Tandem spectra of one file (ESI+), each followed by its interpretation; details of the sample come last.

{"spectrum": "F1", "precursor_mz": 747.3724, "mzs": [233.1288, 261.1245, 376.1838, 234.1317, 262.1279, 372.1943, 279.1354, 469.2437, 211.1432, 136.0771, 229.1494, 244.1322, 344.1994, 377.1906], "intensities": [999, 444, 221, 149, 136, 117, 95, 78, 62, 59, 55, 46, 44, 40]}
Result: Likely formula C39H50N6O9 ([M+H]+, ion C39H51N6O9+). Observed at 6.0 min.

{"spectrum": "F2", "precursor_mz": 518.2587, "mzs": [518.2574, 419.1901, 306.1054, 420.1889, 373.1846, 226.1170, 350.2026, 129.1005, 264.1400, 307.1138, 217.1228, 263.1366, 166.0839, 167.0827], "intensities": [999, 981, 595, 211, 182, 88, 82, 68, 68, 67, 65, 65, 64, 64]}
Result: Likely formula C23H37N5O7 ([M+Na]+, ion C23H37N5NaO7+). This scan alone may not settle the call. Confidence 0.76. Observed at 5.1 min.
Peak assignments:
- 518.2574 C23H37N5NaO7+ (precursor)
- 307.1138 C14H20NaO6+
- 306.1054 C12H17N3NaO5+
- 226.1170 C10H16N3O3+
Possible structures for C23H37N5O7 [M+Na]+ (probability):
- 0.05 CC(C)CC(NC(=O)C1CCCN1C(=O)CNC(=O)C1CCC(=O)N1)C(=O)NC(C(=O)O)C(C)C (in silico)
- 0.05 CCC(C)C(NC(=O)C1CCCN1C(=O)CNC(=O)C1CCC(=O)N1)C(=O)NC(C(=O)O)C(C)C (in silico)
- 0.90 other

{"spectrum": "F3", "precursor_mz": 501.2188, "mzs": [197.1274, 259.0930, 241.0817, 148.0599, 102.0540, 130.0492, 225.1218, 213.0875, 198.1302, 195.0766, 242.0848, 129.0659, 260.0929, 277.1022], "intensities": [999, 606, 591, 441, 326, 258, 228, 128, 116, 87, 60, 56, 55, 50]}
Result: Likely formula C21H32N4O10 ([M+H]+, ion C21H33N4O10+). Confidence 0.89. Observed at 5.5 min.
Peak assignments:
- 277.1022 C10H17N2O7+
- 259.0930 C13H13N3O3+•
- 241.0817 C10H13N2O5+
- 225.1218 C11H17N2O3+
- 197.1274 C10H17N2O2+
- 148.0599 C5H10NO4+
- 130.0492 C5H8NO3+
- 129.0659 C5H9N2O2+
- 102.0540 C4H8NO2+
Possible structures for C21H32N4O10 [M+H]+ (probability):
- 0.08 CC(C)CC(NC(=O)C1CCC(=O)N1)C(=O)NC(CCC(=O)O)C(=O)NC(CCC(=O)O)C(=O)O (in silico)
- 0.07 CCC(C)C(NC(=O)C1CCC(=O)N1)C(=O)NC(CCC(=O)O)C(=O)NC(CCC(=O)O)C(=O)O (in silico)
- 0.85 other

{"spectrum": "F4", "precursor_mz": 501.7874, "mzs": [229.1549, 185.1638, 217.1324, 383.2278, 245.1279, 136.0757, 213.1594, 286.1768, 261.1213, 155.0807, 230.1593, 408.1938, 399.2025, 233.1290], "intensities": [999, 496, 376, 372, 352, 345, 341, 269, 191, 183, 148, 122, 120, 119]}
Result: By mass alone: 155.0807 C7H11N2O2+, 136.0757 C8H10NO+. Observed at 5.2 min.

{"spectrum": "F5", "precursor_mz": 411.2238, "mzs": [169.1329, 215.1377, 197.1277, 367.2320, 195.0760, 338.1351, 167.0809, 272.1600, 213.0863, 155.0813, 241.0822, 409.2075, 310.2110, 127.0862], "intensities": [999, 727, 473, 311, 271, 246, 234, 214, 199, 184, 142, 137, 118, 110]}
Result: Neutral losses: CO2 to 367.2320. By mass alone: 169.1329 C9H17N2O+, 167.0809 C8H11N2O2+, 155.0813 C7H11N2O2+, 127.0862 C6H11N2O+. Observed at 5.5 min.

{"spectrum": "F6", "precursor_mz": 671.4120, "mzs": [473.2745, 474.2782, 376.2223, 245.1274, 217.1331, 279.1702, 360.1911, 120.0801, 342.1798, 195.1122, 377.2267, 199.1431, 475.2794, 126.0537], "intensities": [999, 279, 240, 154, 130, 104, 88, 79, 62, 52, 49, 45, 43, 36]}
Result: Tentatively CC(C)CC(NC(=O)C(Cc1ccccc1)NC(=O)C1CCCN1C(=O)C1CCCN1C(=O)C(NC(=O)C(N)C(C)C)C(C)C)C(=O)O or a related isomer (C35H54N6O7, [M+H]+). Likely class: Polypeptides. Confidence 0.58. Observed at 5.1 min.
Peak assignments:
- 473.2745 C25H37N4O5+
- 376.2223 C20H30N3O4+
- 360.1911 C19H26N3O4+
- 342.1798 C19H24N3O3+
- 279.1702 C15H23N2O3+
- 245.1274 C14H17N2O2+
- 217.1331 C13H17N2O+
- 199.1431 C10H19N2O2+
- 195.1122 C10H15N2O2+
- 120.0801 C8H10N+
Possible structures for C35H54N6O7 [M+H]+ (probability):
- 0.58 CC(C)CC(NC(=O)C(Cc1ccccc1)NC(=O)C1CCCN1C(=O)C1CCCN1C(=O)C(NC(=O)C(N)C(C)C)C(C)C)C(=O)O
- 0.05 CCC(C)C(NC(=O)C(Cc1ccccc1)NC(=O)C1CCCN1C(=O)C1CCCN1C(=O)C(NC(=O)C(N)C(C)C)C(C)C)C(=O)O (in silico)
- 0.37 other

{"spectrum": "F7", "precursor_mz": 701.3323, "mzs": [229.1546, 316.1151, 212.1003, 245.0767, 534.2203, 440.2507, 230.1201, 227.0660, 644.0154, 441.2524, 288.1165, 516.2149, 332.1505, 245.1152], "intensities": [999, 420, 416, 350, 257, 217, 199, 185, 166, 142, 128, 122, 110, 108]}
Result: Tentative formulas, best first: C40H44F3N4O4+, score 0.45. Observed at 6.4 min.

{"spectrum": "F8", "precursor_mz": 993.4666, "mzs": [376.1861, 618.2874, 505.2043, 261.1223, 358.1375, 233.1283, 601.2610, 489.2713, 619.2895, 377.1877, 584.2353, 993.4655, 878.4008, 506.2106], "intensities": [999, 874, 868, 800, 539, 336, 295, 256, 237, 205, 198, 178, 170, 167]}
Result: Likely formula C47H64N10O14 ([M+H]+, ion C47H65N10O14+). Confidence 0.80. Observed at 5.1 min.
Peak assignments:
- 993.4655 C47H65N10O14+ (precursor)
- 358.1375 C18H20N3O5+
- 261.1223 C14H17N2O3+
- 233.1283 C13H17N2O2+

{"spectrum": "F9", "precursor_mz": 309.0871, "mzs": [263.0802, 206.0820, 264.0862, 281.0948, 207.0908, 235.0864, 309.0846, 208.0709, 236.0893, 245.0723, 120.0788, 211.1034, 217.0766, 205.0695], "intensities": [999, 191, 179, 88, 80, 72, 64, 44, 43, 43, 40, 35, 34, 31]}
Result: Tentatively Flazin, O=C(O)c1cc2c([nH]c3ccccc32)c(-c2ccc(CO)o2)n1 (C17H12N2O4, [M+H]+). This scan alone may not settle the call. Confidence 0.55. Observed at 6.3 min.
Peak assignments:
- 309.0846 C17H13N2O4+ (precursor)
- 263.0802 C16H11N2O2+ (CH2O2 lost)
- 235.0864 C15H11N2O+ (C2H2O3 lost)
- 207.0908 C14H11N2+
- 206.0820 C14H10N2+•
Possible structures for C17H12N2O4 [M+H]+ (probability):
- 0.55 Flazin, O=C(O)c1cc2c([nH]c3ccccc32)c(-c2ccc(CO)o2)n1
- 0.06 O=C1c2ncccc2-c2[nH]c(=O)c3cc(CO)c(CO)cc3c21
- 0.39 other

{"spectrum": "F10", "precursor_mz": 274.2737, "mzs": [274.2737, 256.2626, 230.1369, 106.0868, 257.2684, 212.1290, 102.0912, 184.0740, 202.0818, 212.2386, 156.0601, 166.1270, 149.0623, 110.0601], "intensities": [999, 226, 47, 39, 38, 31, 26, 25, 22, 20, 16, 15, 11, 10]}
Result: Composition C16H36NO2+; not identified further. This scan alone may not settle the call. Confidence 0.97. Observed at 6.1 min.
Peak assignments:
- 274.2737 C16H36NO2+ (precursor)
- 256.2626 C16H34NO+ (H2O lost)
- 106.0868 C4H12NO2+
- 102.0912 C5H12NO+
Possible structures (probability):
- 0.30 Palmitic acid, CCCCCCCCCCCCCCCC(=O)O as [M+NH4]+
- 0.07 Lauryldiethanolamine, CCCCCCCCCCCCN(CCO)CCO as [M+H]+
- 0.63 other

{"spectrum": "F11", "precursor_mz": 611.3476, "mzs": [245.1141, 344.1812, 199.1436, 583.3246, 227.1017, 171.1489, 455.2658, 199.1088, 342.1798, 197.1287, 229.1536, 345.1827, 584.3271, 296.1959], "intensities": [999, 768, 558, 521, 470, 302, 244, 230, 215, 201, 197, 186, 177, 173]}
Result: By mass alone: 171.1489 C9H19N2O+. Observed at 5.2 min.

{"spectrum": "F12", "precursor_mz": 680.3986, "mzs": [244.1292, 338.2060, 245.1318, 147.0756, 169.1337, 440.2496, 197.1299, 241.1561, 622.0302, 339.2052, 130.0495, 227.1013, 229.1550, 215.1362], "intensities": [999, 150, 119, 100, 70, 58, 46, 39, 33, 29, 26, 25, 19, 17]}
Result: Likely formula C32H53N7O9 ([M+H]+, ion C32H54N7O9+). Confidence 0.82. Observed at 5.7 min.
Peak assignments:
- 169.1337 C9H17N2O+
- 147.0756 C5H11N2O3+

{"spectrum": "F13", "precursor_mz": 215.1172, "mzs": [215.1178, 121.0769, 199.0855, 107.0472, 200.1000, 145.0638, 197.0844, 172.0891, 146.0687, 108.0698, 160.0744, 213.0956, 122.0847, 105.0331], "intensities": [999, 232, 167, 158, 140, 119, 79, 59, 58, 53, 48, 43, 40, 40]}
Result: Composition C13H15N2O+; not identified further. This scan alone may not settle the call. Observed at 5.8 min.

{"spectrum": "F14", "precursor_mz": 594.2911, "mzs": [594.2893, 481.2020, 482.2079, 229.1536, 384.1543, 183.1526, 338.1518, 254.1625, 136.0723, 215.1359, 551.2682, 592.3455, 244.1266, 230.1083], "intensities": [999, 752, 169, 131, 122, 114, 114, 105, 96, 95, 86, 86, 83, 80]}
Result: Best ion formula, uncertain: C29H41N5NaO7+. This scan alone may not settle the call. Confidence 0.73. Observed at 6.0 min.
Peak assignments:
- 594.2893 C29H41N5NaO7+ (precursor)
- 481.2020 C23H30N4NaO6+
- 254.1625 C14H21N3Na+
- 244.1266 C8H19N3NaO4+
- 229.1536 C11H21N2O3+
- 215.1359 C8H20N2NaO3+
- 136.0723 C6H11NNaO+

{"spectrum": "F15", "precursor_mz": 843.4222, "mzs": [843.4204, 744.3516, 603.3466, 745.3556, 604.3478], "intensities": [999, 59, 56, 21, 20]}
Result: Likely formula C38H60N8O12 ([M+Na]+, ion C38H60N8NaO12+). Another ion of the same compound would help confirm this. Confidence 0.87. Observed at 5.5 min.

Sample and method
Sample origin: Staphylococcus aureus
Instrument: maXis
Run details: material: culture supernatant; extract: methanol-water (4:1); medium: BHI broth, anaerobic; time: day 11; strain: JE2; treatment: monoculture
Project: C.acnes and S.aureus BHI coculture
